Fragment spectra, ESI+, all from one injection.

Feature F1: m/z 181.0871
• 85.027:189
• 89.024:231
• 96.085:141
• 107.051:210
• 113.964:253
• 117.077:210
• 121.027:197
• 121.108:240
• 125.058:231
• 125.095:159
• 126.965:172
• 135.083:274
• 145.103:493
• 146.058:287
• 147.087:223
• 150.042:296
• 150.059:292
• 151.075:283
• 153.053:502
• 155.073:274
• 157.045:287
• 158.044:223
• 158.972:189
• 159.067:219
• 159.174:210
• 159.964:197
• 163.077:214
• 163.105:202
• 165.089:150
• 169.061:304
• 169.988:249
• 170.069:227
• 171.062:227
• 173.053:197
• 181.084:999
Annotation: Tentative composition C10H13O3+. Some main peaks are unassigned, so the spectrum may be mixed. It comes off at 2.9 min.

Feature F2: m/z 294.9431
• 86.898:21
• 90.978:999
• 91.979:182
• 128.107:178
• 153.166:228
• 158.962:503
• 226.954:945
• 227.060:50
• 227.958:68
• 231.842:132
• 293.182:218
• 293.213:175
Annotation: Reads as salt cluster ion (C4O4F6Na3+). It comes off at 9.8 min.

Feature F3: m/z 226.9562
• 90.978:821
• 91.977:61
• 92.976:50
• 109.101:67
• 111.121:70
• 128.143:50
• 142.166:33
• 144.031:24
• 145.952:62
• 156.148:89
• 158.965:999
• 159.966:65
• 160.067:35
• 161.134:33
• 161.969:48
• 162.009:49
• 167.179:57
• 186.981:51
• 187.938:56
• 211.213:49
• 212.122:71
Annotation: Reads as inorganic or metal-containing ion. A better scan would help confirm this. It comes off at 9.6 min.

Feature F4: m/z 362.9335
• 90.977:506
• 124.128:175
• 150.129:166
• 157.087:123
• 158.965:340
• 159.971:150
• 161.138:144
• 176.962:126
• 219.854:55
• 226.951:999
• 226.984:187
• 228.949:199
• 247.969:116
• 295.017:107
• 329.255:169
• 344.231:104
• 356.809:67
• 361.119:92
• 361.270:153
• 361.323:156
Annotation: Reads as inorganic or metal-containing ion. A better scan would help confirm this. It comes off at 9.5 min.

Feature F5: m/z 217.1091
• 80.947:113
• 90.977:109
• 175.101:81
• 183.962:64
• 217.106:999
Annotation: Reads as inorganic or metal-containing ion. A better scan would help confirm this. It comes off at 8.9 min.

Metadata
Source: Homo sapiens
Mass spectrometer: maXis
This injection: extract: ethanol-water (1:1); time: 4 months after first collection (Time2); material: phone surface swab; method: maXis Impact, ESI positive
Study: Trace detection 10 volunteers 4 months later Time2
